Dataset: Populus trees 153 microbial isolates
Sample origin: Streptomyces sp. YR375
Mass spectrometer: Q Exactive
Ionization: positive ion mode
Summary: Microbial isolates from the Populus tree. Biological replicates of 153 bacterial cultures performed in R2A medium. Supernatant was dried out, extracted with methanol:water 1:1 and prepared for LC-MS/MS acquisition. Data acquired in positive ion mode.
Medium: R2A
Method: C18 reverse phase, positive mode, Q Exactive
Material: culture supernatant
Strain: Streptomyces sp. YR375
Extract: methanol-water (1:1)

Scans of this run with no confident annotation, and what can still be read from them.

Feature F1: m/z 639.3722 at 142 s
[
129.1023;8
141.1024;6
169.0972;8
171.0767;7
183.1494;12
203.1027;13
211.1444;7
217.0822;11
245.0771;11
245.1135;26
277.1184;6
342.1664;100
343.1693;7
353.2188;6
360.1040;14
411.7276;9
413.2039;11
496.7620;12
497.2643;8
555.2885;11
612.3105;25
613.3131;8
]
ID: C30H51N6O9+; most likely C30H50N6O9 as [M+H]+. No structure assigned. A better scan would help confirm this.
Assigned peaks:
  555.2885 = C25H41N5O9+•
  497.2643 = C28H37N2O6+
  413.2039 = C18H29N4O7+
  360.1040 = C13H18N3O9+
  353.2188 = C17H29N4O4+
  342.1664 = C15H24N3O6+
  277.1184 = C14H17N2O4+
  245.1135 = C10H17N2O5+
  245.0771 = C9H13N2O6+
  217.0822 = C8H13N2O5+
  211.1444 = C11H19N2O2+
  203.1027 = C8H15N2O4+
  183.1494 = C10H19N2O+
  171.0767 = C7H11N2O3+
  169.0972 = C8H13N2O2+
  141.1024 = C7H13N2O+

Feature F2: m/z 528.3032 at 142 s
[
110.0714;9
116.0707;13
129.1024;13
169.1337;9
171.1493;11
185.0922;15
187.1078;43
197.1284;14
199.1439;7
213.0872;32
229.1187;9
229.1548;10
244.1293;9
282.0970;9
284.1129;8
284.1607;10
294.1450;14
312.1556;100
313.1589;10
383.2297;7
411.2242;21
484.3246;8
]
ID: C24H42N5O8+; most likely C24H41N5O8 as [M+H]+. No structure assigned.
Assigned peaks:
  411.2242 = C19H31N4O6+
  383.2297 = C18H31N4O5+
  312.1556 = C14H22N3O5+
  294.1450 = C14H20N3O4+
  284.1607 = C13H22N3O4+
  284.1129 = C13H18NO6+
  282.0970 = C13H16NO6+
  244.1293 = C10H18N3O4+
  229.1548 = C11H21N2O3+
  229.1187 = C10H17N2O4+
  213.0872 = C9H13N2O4+
  199.1439 = C10H19N2O2+
  197.1284 = C10H17N2O2+
  187.1078 = C8H15N2O3+
  185.0922 = C8H13N2O3+
  171.1493 = C9H19N2O+
  169.1337 = C9H17N2O+
  116.0707 = C5H10NO2+
  110.0714 = C5H8N3+
Structure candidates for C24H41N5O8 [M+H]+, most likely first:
  0.10 CC(C)C(NC(=O)C(NC(=O)C(NC(=O)C(N)CC(=O)N1CCCC1C(=O)O)C(C)C)C(C)C)C(=O)O (in silico)
  0.90 not listed

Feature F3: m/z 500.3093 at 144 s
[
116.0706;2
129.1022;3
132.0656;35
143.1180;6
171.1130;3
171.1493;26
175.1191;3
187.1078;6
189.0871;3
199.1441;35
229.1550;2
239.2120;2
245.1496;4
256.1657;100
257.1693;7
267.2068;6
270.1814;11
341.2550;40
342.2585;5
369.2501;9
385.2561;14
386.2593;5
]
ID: Tentative composition C23H42N5O7+.
Assigned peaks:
  385.2561 = C19H35N3O5+•
  369.2501 = C18H33N4O4+
  341.2550 = C17H33N4O3+
  270.1814 = C13H24N3O3+
  267.2068 = C15H27N2O2+
  256.1657 = C12H22N3O3+
  199.1441 = C10H19N2O2+
  187.1078 = C8H15N2O3+
  171.1493 = C9H19N2O+
  143.1180 = C7H15N2O+
  132.0656 = C5H10NO3+

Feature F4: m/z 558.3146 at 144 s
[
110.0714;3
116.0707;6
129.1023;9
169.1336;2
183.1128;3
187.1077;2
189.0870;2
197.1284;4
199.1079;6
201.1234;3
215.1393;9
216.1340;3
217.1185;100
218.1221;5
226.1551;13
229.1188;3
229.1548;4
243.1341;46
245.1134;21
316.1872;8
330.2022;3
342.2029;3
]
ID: Low-mass fragments fit 116.0707 C5H10NO2+. No confident formula. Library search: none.

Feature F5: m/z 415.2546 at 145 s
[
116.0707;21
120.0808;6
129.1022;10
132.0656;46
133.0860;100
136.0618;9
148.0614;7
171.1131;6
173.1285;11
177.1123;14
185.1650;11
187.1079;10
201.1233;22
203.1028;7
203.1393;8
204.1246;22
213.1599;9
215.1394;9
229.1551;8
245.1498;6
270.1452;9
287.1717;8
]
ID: C19H35N4O6+; most likely C19H34N4O6 as [M+H]+. No structure assigned. A better scan would help confirm this.
Assigned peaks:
  287.1717 = C12H23N4O4+
  270.1452 = C12H20N3O4+
  245.1498 = C11H21N2O4+
  229.1551 = C11H21N2O3+
  215.1394 = C10H19N2O3+
  213.1599 = C11H21N2O2+
  203.1393 = C9H19N2O3+
  203.1028 = C8H15N2O4+
  201.1233 = C9H17N2O3+
  187.1079 = C8H15N2O3+
  185.1650 = C10H21N2O+
  177.1123 = C8H17O4+
  173.1285 = C8H17N2O2+
  171.1131 = C8H15N2O2+
  148.0614 = C5H10NO4+
  133.0860 = C6H13O3+
  132.0656 = C5H10NO3+
  116.0707 = C5H10NO2+

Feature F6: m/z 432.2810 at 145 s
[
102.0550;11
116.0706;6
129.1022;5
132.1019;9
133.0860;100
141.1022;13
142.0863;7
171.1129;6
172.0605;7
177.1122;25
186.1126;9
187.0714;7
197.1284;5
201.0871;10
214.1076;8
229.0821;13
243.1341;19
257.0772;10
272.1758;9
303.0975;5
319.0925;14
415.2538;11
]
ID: Likely Nonaethylene glycol, OCCOCCOCCOCCOCCOCCOCCOCCOCCO or a close isomer (C18H38O10, [M+NH4]+). Likely class: Organooxygen compounds.
Assigned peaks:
  415.2538 = C18H39O10+ (loss of NH3)
  214.1076 = C10H16NO4+
  186.1126 = C9H16NO3+
  177.1122 = C8H17O4+
  172.0605 = C7H10NO4+
  133.0860 = C6H13O3+
Structure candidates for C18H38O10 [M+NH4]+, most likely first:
  0.35 Nonaethylene glycol, OCCOCCOCCOCCOCCOCCOCCOCCOCCO
  0.65 not listed

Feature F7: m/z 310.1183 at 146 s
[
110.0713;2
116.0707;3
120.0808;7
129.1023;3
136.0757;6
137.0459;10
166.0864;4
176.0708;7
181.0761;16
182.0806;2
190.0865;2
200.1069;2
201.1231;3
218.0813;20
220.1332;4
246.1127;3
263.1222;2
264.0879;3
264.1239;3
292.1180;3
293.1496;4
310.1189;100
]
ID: Tentative composition C17H16N3O3+. A better scan would help confirm this.
Assigned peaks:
  310.1189 = C17H16N3O3+ (precursor)
  218.0813 = C12H12NO3+ (loss of C5H4N2)
  200.1069 = C13H14NO+
  190.0865 = C11H12NO2+
  181.0761 = C12H9N2+
  176.0708 = C10H10NO2+
  166.0864 = C9H12NO2+
  136.0757 = C8H10NO+
  116.0707 = C5H10NO2+
  110.0713 = C5H8N3+

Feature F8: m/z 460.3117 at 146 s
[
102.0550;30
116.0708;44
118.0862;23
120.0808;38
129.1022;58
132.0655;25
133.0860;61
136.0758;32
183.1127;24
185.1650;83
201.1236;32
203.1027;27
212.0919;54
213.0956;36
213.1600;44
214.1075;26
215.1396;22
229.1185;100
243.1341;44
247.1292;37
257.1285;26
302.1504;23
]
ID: Tentative composition C20H46NO10+. A better scan would help confirm this. Some main peaks are unassigned, so the spectrum may be mixed.

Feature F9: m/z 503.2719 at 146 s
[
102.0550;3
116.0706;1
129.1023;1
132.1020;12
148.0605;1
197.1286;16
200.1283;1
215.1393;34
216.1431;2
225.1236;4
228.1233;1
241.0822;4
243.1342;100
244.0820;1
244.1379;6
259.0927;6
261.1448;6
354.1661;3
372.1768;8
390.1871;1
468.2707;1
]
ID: Tentatively CC(C)CC(N)C(=O)NC(CCC(=O)O)C(=O)NC(CCC(=O)O)C(=O)NC(CC(C)C)C(=O)O or a related isomer (C22H38N4O9, [M+H]+).
Assigned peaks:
  372.1768 = C16H26N3O7+
  261.1448 = C11H21N2O5+
  259.0927 = C10H15N2O6+
  243.1342 = C11H19N2O4+
  215.1393 = C10H19N2O3+
  197.1286 = C10H17N2O2+
  132.1020 = C6H14NO2+
Structure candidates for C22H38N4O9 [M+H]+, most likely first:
  0.16 CC(C)CC(N)C(=O)NC(CCC(=O)O)C(=O)NC(CCC(=O)O)C(=O)NC(CC(C)C)C(=O)O
  0.84 not listed

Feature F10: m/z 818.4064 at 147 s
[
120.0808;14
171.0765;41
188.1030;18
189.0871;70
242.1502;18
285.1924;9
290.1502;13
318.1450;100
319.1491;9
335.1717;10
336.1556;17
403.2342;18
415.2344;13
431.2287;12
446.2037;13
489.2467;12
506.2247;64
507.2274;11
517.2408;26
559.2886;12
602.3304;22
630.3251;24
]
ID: Low-mass fragments fit 171.0765 C7H11N2O3+. No confident formula. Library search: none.

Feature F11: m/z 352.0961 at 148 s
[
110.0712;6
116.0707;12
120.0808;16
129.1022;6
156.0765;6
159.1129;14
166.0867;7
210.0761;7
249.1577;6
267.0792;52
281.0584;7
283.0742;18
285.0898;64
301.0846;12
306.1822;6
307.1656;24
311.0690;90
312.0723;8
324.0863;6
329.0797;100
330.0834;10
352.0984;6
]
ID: Low-mass fragments fit 166.0867 C9H12NO2+, 156.0765 C6H10N3O2+, 116.0707 C5H10NO2+, 110.0712 C5H8N3+. No confident formula. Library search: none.

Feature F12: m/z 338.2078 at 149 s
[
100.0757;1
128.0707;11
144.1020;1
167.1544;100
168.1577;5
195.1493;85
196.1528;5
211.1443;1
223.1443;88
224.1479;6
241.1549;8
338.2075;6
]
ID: C17H28N3O4+; most likely C17H27N3O4 as [M+H]+. No structure assigned. Likely class: Carboxylic acids and derivatives.
Assigned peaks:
  338.2075 = C17H28N3O4+ (precursor)
  241.1549 = C12H21N2O3+ (loss of C5H7NO)
  223.1443 = C12H19N2O2+
  195.1493 = C11H19N2O+
  167.1544 = C10H19N2+
  128.0707 = C6H10NO2+

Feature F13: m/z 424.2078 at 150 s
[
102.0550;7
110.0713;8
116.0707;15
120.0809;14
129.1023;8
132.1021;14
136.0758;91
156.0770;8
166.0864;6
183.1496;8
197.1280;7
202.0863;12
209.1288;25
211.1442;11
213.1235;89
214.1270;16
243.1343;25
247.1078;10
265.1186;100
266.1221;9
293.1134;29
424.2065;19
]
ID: Tentatively Tyr-Leu-Glu, CC(C)CC(NC(=O)C(N)Cc1ccc(O)cc1)C(=O)NC(CCC(=O)O)C(=O)O or a related isomer (C20H29N3O7, [M+H]+).
Assigned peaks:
  424.2065 = C20H30N3O7+ (precursor)
  293.1134 = C14H17N2O5+
  265.1186 = C13H17N2O4+
  247.1078 = C13H15N2O3+
  243.1343 = C11H19N2O4+
  213.1235 = C10H17N2O3+
  211.1442 = C11H19N2O2+
  209.1288 = C11H17N2O2+
  202.0863 = C12H12NO2+
  197.1280 = C10H17N2O2+
  183.1496 = C10H19N2O+
  166.0864 = C9H12NO2+
  156.0770 = C6H10N3O2+
  136.0758 = C8H10NO+
  132.1021 = C6H14NO2+
  116.0707 = C5H10NO2+
  110.0713 = C5H8N3+
  102.0550 = C4H8NO2+

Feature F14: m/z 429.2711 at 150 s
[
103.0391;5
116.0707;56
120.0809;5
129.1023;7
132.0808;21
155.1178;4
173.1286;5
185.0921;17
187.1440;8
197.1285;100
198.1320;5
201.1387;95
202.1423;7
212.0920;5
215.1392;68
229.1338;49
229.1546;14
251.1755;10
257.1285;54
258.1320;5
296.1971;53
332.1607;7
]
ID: The ion is C20H37N4O6+. A better scan would help confirm this.
Assigned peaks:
  296.1971 = C15H26N3O3+
  251.1755 = C14H23N2O2+
  229.1546 = C11H21N2O3+
  229.1338 = C14H17N2O+
  215.1392 = C10H19N2O3+
  212.0920 = C10H14NO4+
  201.1387 = C13H17N2+
  197.1285 = C10H17N2O2+
  187.1440 = C9H19N2O2+
  185.0921 = C8H13N2O3+
  173.1286 = C8H17N2O2+
  155.1178 = C8H15N2O+
  132.0808 = C9H10N+
  116.0707 = C5H10NO2+
  103.0391 = C4H7O3+

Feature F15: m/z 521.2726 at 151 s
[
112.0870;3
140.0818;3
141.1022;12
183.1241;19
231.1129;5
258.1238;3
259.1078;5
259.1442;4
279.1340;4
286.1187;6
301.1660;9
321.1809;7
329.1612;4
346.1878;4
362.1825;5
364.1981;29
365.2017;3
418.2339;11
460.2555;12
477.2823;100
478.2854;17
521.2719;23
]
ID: Tentative composition C24H37N6O7+.
Assigned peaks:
  521.2719 = C24H37N6O7+ (precursor)
  477.2823 = C23H37N6O5+ (loss of CO2)
  460.2555 = C23H34N5O5+ (loss of CH3NO2)
  418.2339 = C22H32N3O5+
  364.1981 = C17H26N5O4+
  362.1825 = C17H24N5O4+
  346.1878 = C17H24N5O3+
  329.1612 = C17H21N4O3+
  321.1809 = C17H25N2O4+
  301.1660 = C16H21N4O2+
  286.1187 = C15H16N3O3+
  259.1078 = C14H15N2O3+
  231.1129 = C13H15N2O2+
  183.1241 = C8H15N4O+
  141.1022 = C7H13N2O+

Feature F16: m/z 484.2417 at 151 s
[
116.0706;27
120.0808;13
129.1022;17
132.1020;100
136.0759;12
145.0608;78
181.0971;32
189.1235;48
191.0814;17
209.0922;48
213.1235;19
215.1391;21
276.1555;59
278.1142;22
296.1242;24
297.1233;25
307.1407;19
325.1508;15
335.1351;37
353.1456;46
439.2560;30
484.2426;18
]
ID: C21H34N5O8+; most likely C21H33N5O8 as [M+H]+. No structure assigned.
Assigned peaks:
  484.2426 = C21H34N5O8+ (precursor)
  353.1456 = C15H21N4O6+
  335.1351 = C15H19N4O5+
  325.1508 = C14H21N4O5+
  307.1407 = C14H19N4O4+
  296.1242 = C13H18N3O5+
  278.1142 = C13H16N3O4+
  276.1555 = C11H22N3O5+
  215.1391 = C10H19N2O3+
  213.1235 = C10H17N2O3+
  209.0922 = C10H13N2O3+
  191.0814 = C10H11N2O2+
  189.1235 = C8H17N2O3+
  181.0971 = C9H13N2O2+
  145.0608 = C5H9N2O3+
  136.0759 = C8H10NO+
  132.1020 = C6H14NO2+
  116.0706 = C5H10NO2+

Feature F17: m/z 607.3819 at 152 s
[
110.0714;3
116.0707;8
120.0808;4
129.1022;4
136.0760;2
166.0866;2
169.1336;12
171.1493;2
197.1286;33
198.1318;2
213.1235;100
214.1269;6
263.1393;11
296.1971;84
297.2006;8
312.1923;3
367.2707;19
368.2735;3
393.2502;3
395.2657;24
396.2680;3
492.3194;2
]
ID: Tentatively CC(C)C(NC(=O)C1CCCN1)C(=O)NC(C(=O)NC(C(=O)N1CCCC1C(=O)N1CCCC1C(=O)O)C(C)C)C(C)C or a related isomer (C30H50N6O7, [M+H]+). Likely class: Polypeptides.
Assigned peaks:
  395.2657 = C20H35N4O4+
  296.1971 = C15H26N3O3+
  263.1393 = C14H19N2O3+
  213.1235 = C10H17N2O3+
  197.1286 = C10H17N2O2+
  169.1336 = C9H17N2O+
  116.0707 = C5H10NO2+
Structure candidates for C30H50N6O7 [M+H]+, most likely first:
  0.65 CC(C)C(NC(=O)C1CCCN1)C(=O)NC(C(=O)NC(C(=O)N1CCCC1C(=O)N1CCCC1C(=O)O)C(C)C)C(C)C
  0.04 CC(C)C(N)C(=O)N1CCCC1C(=O)NC(C(=O)NC(C(=O)N1CCCC1C(=O)N1CCCC1C(=O)O)C(C)C)C(C)C (in silico)
  0.31 not listed

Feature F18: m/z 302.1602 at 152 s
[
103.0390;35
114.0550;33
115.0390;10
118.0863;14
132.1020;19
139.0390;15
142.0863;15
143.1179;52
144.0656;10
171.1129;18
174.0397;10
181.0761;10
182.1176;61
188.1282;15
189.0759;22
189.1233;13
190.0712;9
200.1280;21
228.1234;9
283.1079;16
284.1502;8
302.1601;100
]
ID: Tentative composition C14H24NO6+.
Assigned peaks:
  302.1601 = C14H24NO6+ (precursor)
  284.1502 = C14H22NO5+ (loss of H2O)
  228.1234 = C11H18NO4+ (loss of C3H6O2)
  200.1280 = C10H18NO3+
  190.0712 = C7H12NO5+
  189.0759 = C8H13O5+
  188.1282 = C9H18NO3+
  182.1176 = C10H16NO2+
  174.0397 = C6H8NO5+
  144.0656 = C6H10NO3+
  142.0863 = C7H12NO2+
  139.0390 = C7H7O3+
  132.1020 = C6H14NO2+
  118.0863 = C5H12NO2+
  115.0390 = C5H7O3+
  114.0550 = C5H8NO2+
  103.0390 = C4H7O3+

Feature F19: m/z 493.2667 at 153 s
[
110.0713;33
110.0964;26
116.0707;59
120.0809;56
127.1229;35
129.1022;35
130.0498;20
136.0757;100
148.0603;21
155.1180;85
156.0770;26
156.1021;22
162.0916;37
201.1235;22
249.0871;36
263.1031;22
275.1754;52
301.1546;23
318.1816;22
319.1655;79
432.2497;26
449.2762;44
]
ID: Neutral losses: CO2 to 449.2762. Low-mass fragments fit 156.1021 C8H14NO2+, 156.0770 C6H10N3O2+, 155.1180 C8H15N2O+, 136.0757 C8H10NO+, 130.0498 C5H8NO3+, 127.1229 C7H15N2+, 116.0707 C5H10NO2+, 110.0964 C7H12N+, 110.0713 C5H8N3+. Formula candidates: C24H37N4O7+ 0.13. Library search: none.

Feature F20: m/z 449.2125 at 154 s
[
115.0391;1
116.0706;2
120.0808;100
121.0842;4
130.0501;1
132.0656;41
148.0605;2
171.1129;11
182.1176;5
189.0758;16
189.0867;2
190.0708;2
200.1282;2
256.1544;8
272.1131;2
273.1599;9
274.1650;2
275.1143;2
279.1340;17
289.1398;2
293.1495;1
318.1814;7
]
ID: Tentative composition C19H33N2O10+. A better scan would help confirm this.
Assigned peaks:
  273.1599 = C16H21N2O2+
  256.1544 = C13H22NO4+
  189.0758 = C8H13O5+
  182.1176 = C10H16NO2+
  171.1129 = C8H15N2O2+
  132.0656 = C5H10NO3+

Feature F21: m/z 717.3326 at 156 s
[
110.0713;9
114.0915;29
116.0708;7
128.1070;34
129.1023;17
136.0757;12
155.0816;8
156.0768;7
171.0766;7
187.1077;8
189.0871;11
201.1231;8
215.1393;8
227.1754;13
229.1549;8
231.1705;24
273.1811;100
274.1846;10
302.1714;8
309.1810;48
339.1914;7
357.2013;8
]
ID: Low-mass fragments fit 171.0766 C7H11N2O3+, 156.0768 C6H10N3O2+, 155.0816 C7H11N2O2+, 136.0757 C8H10NO+, 128.1070 C7H14NO+, 116.0708 C5H10NO2+, 114.0915 C6H12NO+, 110.0713 C5H8N3+. No confident formula. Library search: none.

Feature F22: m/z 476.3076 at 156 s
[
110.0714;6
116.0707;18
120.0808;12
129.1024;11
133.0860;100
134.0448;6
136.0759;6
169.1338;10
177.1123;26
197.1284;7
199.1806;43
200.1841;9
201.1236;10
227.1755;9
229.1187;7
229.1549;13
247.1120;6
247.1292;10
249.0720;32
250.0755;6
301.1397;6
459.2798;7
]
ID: Likely decaethylene glycol, OCCOCCOCCOCCOCCOCCOCCOCCOCCOCCO or a close isomer (C20H42O11, [M+NH4]+).
Assigned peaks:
  459.2798 = C20H43O11+ (loss of NH3)
  177.1123 = C8H17O4+
  133.0860 = C6H13O3+
Structure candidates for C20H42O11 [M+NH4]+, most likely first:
  0.35 decaethylene glycol, OCCOCCOCCOCCOCCOCCOCCOCCOCCOCCO
  0.65 not listed
